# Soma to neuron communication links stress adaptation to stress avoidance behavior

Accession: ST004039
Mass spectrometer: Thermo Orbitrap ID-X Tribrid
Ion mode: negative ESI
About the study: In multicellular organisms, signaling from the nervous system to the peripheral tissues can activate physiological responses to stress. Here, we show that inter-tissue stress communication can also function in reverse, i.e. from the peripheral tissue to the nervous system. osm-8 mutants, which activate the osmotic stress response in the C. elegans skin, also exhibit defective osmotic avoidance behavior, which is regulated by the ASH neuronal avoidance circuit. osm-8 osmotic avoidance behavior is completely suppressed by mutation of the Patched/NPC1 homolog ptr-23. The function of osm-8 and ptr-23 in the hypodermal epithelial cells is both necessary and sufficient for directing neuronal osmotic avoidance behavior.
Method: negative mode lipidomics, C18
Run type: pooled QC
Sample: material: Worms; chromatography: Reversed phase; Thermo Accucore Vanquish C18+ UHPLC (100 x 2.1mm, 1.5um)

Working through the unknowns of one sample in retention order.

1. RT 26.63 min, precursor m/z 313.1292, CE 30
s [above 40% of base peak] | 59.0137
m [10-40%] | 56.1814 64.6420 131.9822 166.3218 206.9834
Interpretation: Best ion formula, uncertain: C15H21O7-. This scan alone may not settle the call. (p = 0.82)

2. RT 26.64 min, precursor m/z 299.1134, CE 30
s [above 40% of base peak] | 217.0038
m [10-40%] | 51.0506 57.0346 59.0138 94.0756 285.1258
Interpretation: Best ion formula, uncertain: C14H19O7-. Another ion of the same compound would help confirm this. Some main peaks are unassigned, so the spectrum may be mixed. The spectrum may be mixed.

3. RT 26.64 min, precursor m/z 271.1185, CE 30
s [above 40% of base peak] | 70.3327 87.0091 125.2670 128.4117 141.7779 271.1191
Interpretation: Composition C13H19O6-; not identified further. This scan alone may not settle the call.

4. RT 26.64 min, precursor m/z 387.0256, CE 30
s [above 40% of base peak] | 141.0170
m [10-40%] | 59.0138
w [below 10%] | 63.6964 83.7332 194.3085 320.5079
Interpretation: Reads as salt cluster ion (C10H15O10Na4-). (p = 0.86) The spectrum may be mixed.

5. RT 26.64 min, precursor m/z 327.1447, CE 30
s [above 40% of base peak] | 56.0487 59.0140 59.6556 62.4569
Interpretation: Composition C16H23O7-; not identified further. Another ion of the same compound would help confirm this. The spectrum may be mixed.

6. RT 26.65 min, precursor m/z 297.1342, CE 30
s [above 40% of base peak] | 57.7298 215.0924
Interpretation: Best ion formula, uncertain: C15H21O6-. This scan alone may not settle the call. (p = 0.76) The spectrum may be mixed.

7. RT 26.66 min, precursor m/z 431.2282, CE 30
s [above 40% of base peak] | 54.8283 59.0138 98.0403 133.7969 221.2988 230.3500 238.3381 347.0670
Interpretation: Best ion formula, uncertain: C21H35O9-. This scan alone may not settle the call. Some main peaks are unassigned, so the spectrum may be mixed.

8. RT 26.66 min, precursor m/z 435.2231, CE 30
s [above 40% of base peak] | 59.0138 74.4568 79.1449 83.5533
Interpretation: Composition C20H35O10-; not identified further. Another ion of the same compound would help confirm this. Some main peaks are unassigned, so the spectrum may be mixed.

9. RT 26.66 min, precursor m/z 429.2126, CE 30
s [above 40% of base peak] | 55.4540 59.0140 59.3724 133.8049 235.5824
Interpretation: Best ion formula, uncertain: C21H33O9-. This scan alone may not settle the call. Some main peaks are unassigned, so the spectrum may be mixed. The spectrum may be mixed.

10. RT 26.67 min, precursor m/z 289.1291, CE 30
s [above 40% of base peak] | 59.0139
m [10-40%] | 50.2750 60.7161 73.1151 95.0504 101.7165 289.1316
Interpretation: Composition C13H21O7-; not identified further. (p = 0.96)

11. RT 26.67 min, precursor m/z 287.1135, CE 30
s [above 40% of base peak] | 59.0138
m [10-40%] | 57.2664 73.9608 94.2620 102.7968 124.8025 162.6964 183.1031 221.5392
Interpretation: Assigned ions: 183.1031 C10H15O3-, 59.0138 C2H3O2-. Best ion formula, uncertain: C13H19O7-. (p = 0.87)

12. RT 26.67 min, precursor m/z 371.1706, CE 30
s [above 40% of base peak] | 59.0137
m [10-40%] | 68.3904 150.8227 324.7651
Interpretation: Best ion formula, uncertain: C18H27O8-. Some main peaks are unassigned, so the spectrum may be mixed.

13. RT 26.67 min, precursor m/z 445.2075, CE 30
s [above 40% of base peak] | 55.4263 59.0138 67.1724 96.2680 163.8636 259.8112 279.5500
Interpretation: Best ion formula, uncertain: C21H33O10-. Another ion of the same compound would help confirm this. Some main peaks are unassigned, so the spectrum may be mixed. The spectrum may be mixed.

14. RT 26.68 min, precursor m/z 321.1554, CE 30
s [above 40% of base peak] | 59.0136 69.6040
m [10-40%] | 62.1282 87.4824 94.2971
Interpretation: Composition C14H25O8-; not identified further. This scan alone may not settle the call. Some main peaks are unassigned, so the spectrum may be mixed. The spectrum may be mixed.

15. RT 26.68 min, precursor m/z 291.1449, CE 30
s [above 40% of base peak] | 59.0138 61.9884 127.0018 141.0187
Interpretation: Composition C13H23O7-; not identified further. Another ion of the same compound would help confirm this. Some main peaks are unassigned, so the spectrum may be mixed.

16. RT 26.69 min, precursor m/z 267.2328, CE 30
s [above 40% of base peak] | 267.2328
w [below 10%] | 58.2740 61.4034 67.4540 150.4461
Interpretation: Composition C17H31O2-; not identified further. This scan alone may not settle the call.

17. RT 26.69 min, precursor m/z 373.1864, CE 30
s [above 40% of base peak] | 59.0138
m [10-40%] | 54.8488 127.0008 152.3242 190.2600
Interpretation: Best ion formula, uncertain: C18H29O8-. Some main peaks are unassigned, so the spectrum may be mixed.

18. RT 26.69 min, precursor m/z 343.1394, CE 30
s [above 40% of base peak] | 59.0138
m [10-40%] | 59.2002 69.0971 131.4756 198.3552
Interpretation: Best ion formula, uncertain: C16H23O8-. This scan alone may not settle the call. Some main peaks are unassigned, so the spectrum may be mixed. The spectrum may be mixed.

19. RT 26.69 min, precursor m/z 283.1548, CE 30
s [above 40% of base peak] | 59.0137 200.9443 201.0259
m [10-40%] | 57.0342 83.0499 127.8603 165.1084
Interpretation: Best ion formula, uncertain: C15H23O5-. This scan alone may not settle the call. The spectrum may be mixed.

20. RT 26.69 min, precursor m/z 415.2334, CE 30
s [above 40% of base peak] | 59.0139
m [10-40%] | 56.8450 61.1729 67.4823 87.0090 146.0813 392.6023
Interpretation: Fragments: 87.0090 C3H3O3-, 59.0139 C2H3O2-. Best ion formula, uncertain: C21H35O8-. Some main peaks are unassigned, so the spectrum may be mixed. The spectrum may be mixed.

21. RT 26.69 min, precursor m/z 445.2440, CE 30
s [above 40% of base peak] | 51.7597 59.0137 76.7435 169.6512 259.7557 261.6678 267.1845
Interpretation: Best ion formula, uncertain: C22H37O9-. This scan alone may not settle the call. Some main peaks are unassigned, so the spectrum may be mixed. The spectrum may be mixed.

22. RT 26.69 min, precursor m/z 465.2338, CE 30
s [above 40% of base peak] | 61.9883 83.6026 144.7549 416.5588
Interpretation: Best ion formula, uncertain: C21H37O11-. Another ion of the same compound would help confirm this. Some main peaks are unassigned, so the spectrum may be mixed.
